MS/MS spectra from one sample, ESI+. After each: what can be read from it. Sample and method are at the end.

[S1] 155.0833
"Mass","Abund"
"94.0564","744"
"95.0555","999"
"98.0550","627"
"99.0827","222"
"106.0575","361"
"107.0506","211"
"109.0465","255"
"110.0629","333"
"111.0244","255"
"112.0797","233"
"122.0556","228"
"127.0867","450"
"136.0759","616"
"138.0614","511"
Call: Ion formula probably C7H11N2O2+. A better scan would help confirm this. Some main peaks are unassigned, so the spectrum may be mixed. Retention 124 s.

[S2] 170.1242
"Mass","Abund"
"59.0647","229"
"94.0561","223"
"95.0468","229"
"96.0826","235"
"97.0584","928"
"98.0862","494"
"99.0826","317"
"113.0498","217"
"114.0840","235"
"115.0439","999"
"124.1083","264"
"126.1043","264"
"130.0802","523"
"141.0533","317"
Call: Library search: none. No confident formula. Retention 322 s.

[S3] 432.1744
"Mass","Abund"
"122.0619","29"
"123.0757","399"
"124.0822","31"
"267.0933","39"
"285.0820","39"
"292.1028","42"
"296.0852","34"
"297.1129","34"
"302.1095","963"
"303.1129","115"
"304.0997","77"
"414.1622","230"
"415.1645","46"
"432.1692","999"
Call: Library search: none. No confident formula. Neutral losses: H2O to 414.1622. Retention 125 s.

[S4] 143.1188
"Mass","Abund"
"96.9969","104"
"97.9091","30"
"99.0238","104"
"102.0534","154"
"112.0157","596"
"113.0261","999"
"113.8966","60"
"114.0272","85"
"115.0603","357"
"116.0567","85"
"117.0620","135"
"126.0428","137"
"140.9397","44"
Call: Ion formula probably C7H15N2O+. A better scan would help confirm this. Some main peaks are unassigned, so the spectrum may be mixed. Retention 287 s.

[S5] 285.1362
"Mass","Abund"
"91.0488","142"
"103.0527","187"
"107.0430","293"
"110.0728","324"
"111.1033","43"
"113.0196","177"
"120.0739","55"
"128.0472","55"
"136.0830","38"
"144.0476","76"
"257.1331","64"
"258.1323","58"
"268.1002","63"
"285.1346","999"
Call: Ion formula probably C15H17N4O2+. A better scan would help confirm this. Retention 248 s.

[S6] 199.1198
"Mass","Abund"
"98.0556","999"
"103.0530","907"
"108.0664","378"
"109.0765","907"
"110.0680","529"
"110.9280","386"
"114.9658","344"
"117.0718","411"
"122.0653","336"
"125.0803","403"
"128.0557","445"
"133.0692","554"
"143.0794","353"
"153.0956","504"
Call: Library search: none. No confident formula. Retention 210 s.

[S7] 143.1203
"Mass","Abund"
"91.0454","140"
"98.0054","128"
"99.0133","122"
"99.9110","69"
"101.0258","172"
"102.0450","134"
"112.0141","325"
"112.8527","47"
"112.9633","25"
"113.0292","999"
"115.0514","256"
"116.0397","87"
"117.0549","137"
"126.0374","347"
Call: Ion formula probably C7H15N2O+. A better scan would help confirm this. Some main peaks are unassigned, so the spectrum may be mixed. Retention 290 s.

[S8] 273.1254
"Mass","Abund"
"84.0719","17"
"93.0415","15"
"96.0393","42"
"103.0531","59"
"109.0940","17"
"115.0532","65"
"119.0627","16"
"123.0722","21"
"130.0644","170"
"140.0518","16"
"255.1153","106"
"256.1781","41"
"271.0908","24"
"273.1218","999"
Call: Ion formula probably C15H17N2O3+. Retention 366 s.
Peak assignments: 273.1218 precursor | 255.1153 C15H15N2O2+ (H2O lost) | 130.0644 C9H8N+ (C6H9NO3 lost) | 115.0532 C9H7+ (C6H10N2O3 lost) | 103.0531 C8H7+ (C7H10N2O3 lost)

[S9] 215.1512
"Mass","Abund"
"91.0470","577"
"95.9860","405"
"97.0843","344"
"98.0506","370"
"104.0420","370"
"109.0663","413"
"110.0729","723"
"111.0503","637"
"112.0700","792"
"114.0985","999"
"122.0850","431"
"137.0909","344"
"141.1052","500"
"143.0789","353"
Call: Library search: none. No confident formula. Retention 281 s.

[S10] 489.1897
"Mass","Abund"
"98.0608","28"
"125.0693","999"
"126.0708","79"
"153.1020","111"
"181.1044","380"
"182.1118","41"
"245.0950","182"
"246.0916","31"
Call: Ion formula probably C20H33N4O6S2+. Retention 223 s.
Ranked candidates for C10H16N2O3S [2M+H]+: Cyclo(L-Pro-OMet), C[S+]([O-])CCC1NC(=O)C2CCCN2C1=O 30% | none of these 70%
Peak assignments: 181.1044 C11H17S+ | 153.1020 C8H13N2O+ | 125.0693 C6H9N2O+

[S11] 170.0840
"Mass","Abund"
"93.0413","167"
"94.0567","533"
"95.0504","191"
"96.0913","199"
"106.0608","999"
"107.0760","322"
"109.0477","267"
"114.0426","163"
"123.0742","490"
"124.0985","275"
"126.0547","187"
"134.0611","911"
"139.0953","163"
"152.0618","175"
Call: Composition C8H12NO3+; not identified further. A better scan would help confirm this. Some main peaks are unassigned, so the spectrum may be mixed. Retention 124 s.

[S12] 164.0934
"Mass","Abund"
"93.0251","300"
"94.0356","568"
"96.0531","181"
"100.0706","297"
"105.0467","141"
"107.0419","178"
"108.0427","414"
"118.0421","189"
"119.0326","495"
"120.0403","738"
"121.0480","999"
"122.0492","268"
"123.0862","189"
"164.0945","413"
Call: Ion formula probably C7H10N5+. Some main peaks are unassigned, so the spectrum may be mixed. Retention 121 s.

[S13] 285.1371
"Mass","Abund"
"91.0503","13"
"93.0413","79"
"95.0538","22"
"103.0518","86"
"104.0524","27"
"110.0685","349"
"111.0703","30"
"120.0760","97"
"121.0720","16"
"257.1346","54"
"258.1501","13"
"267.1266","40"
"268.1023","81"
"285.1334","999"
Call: Ion formula probably C15H17N4O2+. Retention 269 s.

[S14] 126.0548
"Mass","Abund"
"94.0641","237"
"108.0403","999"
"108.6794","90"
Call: Ion formula probably C6H8NO2+. A better scan would help confirm this. Retention 122 s.

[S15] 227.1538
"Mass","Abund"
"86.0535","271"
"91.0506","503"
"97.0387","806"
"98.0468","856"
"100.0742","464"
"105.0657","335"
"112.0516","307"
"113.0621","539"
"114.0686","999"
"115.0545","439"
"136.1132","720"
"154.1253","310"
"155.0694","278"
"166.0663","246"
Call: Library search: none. No confident formula. Fragments with one fitting formula: 136.1132 C9H14N+. Retention 368 s.

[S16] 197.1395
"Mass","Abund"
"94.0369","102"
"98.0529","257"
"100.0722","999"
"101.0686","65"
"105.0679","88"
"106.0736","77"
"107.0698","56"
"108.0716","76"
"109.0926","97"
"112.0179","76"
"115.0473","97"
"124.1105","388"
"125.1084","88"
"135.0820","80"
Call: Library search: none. No confident formula. Fragments with one fitting formula: 125.1084 C7H13N2+, 107.0698 C4H11O3+. Retention 344 s.

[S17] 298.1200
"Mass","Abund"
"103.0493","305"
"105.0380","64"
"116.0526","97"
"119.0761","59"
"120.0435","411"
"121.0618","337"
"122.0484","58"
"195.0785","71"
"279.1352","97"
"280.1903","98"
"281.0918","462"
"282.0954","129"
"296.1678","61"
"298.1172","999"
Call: Ion C16H16N3O3+, likely [M+H]+ of C16H15N3O3; structure open. Retention 372 s.
Peak assignments: 298.1172 precursor | 281.0918 C16H13N2O3+ (NH3 lost) | 121.0618 C3H9N2O3+ (C13H7N lost) | 120.0435 C7H6NO+ (C9H10N2O2 lost) | 103.0493 C3H7N2O2+ (C13H9NO lost)

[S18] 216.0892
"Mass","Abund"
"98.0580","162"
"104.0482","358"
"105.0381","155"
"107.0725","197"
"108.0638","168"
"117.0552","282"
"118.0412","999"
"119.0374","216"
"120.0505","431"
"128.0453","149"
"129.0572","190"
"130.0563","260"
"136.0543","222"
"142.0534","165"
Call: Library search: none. No confident formula. Fragments with one fitting formula: 108.0638 C3H10NO3+. Retention 244 s.

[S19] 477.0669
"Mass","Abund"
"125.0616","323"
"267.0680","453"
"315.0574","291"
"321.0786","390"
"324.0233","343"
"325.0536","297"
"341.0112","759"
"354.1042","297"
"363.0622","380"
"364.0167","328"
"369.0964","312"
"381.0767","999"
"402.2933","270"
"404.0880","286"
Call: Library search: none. No confident formula. Fragments with one fitting formula: 125.0616 C7H9O2+. Retention 188 s.

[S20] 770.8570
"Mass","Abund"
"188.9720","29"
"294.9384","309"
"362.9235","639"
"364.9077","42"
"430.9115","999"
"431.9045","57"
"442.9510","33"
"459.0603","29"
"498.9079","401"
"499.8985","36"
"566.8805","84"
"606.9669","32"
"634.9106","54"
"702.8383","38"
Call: Reads as salt cluster ion (C11H7O18F6Na10+). Retention 113 s.

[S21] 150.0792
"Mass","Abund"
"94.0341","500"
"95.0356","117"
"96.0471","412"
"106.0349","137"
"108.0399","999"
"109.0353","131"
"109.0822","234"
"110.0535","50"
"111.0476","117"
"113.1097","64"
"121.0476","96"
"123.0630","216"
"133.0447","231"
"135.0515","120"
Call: Ion formula probably C6H8N5+. Some main peaks are unassigned, so the spectrum may be mixed. Retention 121 s.

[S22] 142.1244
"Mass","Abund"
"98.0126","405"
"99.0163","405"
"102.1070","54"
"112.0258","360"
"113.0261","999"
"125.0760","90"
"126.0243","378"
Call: Ion formula probably C8H16NO+. A better scan would help confirm this. Some main peaks are unassigned, so the spectrum may be mixed. Retention 327 s.

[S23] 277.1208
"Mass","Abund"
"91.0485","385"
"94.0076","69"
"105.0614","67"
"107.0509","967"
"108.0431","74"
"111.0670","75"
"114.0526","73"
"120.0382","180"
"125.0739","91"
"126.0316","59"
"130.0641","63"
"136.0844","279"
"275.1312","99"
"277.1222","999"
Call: Tentatively cyclo(3-Hydroxy-Pro-Tyr), O=C1NC(Cc2ccc(O)cc2)C(=O)N2CC(O)CC12 or a related isomer (C14H16N2O4, [M+H]+). Class: Carboxylic acids and derivatives. A better scan would help confirm this. Retention 261 s.
Ranked candidates for C14H16N2O4 [M+H]+: cyclo(3-Hydroxy-Pro-Tyr), O=C1NC(Cc2ccc(O)cc2)C(=O)N2CC(O)CC12 39% | none of these 61%
Peak assignments: 130.0641 C9H8N+ (C5H9NO4 lost) | 108.0431 C6H6NO+ (C8H11NO3 lost) | 107.0509 C7H7O+ (C7H10N2O3 lost) | 91.0485 C2H7N2O2+ (C12H10O2 lost)

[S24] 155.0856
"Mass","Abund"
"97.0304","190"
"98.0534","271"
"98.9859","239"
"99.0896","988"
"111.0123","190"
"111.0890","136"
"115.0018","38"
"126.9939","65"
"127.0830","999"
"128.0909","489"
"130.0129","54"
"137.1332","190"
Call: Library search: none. No confident formula. Retention 183 s.

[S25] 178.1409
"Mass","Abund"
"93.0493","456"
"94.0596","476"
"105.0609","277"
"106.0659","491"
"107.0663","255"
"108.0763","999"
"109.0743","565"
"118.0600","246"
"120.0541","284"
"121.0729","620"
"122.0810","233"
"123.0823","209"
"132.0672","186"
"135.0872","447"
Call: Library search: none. No confident formula. Retention 283 s.

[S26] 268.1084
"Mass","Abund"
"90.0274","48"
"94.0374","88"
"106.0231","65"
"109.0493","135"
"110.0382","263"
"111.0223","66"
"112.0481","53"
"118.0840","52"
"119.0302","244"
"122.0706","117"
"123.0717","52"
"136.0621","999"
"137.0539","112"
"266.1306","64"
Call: Likely Adenosine, Nc1ncnc2c1ncn2C1OC(CO)C(O)C1O (C10H13N5O4, [M+H]+). A better scan would help confirm this. Retention 157 s.
Ranked candidates for C10H13N5O4 [M+H]+: Adenosine, Nc1ncnc2c1ncn2C1OC(CO)C(O)C1O 70% | none of these 30%
Peak assignments: 136.0621 C5H6N5+ protonated adenine | 122.0706 C6H8N3+ (C4H6N2O4 lost)

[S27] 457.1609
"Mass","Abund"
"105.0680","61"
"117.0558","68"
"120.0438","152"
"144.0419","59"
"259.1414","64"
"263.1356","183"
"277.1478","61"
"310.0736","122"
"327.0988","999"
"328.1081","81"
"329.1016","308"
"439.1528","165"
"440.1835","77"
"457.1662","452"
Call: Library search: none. Tentative formulas, best first: C21H26N2NaO8+, score 0.34; C23H25N2O8+, score 0.16. Neutral losses: H2O to 439.1528. Retention 363 s.

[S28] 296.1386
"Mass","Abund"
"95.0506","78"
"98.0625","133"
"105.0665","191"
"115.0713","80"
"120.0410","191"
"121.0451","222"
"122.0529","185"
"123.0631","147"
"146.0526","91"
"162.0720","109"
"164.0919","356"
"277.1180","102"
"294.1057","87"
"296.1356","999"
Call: Ion C12H18N5O4+, likely [M+H]+ of C12H17N5O4; structure open. A better scan would help confirm this. Retention 280 s.
Ranked candidates for C12H17N5O4 [M+H]+: N6,N6-Dimethyladenosine, CN(C)c1ncnc2c1ncn2C1OC(CO)C(O)C1O 30% | none of these 70%
Peak assignments: 296.1356 precursor | 105.0665 C3H9N2O2+ (C9H9N3O2 lost) | 95.0506 C6H7O+

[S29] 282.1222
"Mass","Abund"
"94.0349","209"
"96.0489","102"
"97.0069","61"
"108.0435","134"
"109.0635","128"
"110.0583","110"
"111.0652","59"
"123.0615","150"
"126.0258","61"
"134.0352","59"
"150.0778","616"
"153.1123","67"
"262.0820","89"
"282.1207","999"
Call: Ion formula probably C11H16N5O4+. A better scan would help confirm this. Retention 213 s.
Peak assignments: 282.1207 precursor | 153.1123 C7H13N4+ (C4H3NO4 lost) | 150.0778 C6H8N5+ (C5H8O4 lost) | 134.0352 C6H4N3O+ (C5H12N2O3 lost) | 111.0652 C4H7N4+ (C7H9NO4 lost) | 108.0435 C6H6NO+ (C5H10N4O3 lost)

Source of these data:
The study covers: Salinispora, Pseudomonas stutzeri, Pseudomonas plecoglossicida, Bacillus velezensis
MS platform: micrOTOF-Q II
Preparation in this study: Cultivation in A1 liquid medium, ethyl acetate extraction, LC-MS on micrOTOF-Q II.
Sample metadata: material: culture extract; extract: ethyl acetate; medium: A1 liquid medium
Title: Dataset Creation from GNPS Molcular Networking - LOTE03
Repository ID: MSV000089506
